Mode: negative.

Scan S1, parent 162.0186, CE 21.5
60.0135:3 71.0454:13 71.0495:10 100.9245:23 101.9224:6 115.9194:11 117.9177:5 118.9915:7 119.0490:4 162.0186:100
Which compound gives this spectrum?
Likely inorganic or metal-containing ion. tR 1815 s.

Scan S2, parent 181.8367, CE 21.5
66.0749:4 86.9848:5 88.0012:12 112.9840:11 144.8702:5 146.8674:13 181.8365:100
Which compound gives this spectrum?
Likely inorganic or metal-containing ion. tR 1816 s.

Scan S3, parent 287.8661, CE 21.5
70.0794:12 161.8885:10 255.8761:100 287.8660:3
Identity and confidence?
Likely inorganic or metal-containing ion. tR 1819 s.

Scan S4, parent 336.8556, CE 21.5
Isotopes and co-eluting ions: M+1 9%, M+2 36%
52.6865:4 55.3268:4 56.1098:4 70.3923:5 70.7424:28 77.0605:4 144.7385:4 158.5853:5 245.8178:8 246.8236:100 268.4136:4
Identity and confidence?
Likely inorganic or metal-containing ion. A better scan would help confirm this. tR 1817 s.

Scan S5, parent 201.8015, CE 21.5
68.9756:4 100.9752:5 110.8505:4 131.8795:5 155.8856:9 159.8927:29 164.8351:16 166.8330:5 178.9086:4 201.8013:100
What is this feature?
Likely inorganic or metal-containing ion. tR 1818 s.

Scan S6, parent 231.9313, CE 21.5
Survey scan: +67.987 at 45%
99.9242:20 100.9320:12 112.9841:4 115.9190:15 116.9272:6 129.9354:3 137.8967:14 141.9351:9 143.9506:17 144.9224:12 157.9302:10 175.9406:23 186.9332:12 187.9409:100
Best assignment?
Likely inorganic or metal-containing ion. tR 1816 s.

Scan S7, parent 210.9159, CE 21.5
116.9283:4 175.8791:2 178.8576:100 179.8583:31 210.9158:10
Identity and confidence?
Likely inorganic or metal-containing ion. The spectrum may be mixed. tR 1818 s.

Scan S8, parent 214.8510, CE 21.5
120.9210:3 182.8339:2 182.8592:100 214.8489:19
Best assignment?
Likely inorganic or metal-containing ion. A better scan would help confirm this. The spectrum may be mixed. tR 1819 s.

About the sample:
Source: Solanum lycopersicum
Instrument: Thermo Q Exactive Plus Orbitrap
Preparation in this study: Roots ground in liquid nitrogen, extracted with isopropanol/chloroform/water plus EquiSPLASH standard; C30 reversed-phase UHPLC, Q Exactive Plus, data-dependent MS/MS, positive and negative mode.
Treatment: control (no waterlogging)
Strain: Moneymaker
Method: C30 reversed phase, negative mode
Material: roots
Extract: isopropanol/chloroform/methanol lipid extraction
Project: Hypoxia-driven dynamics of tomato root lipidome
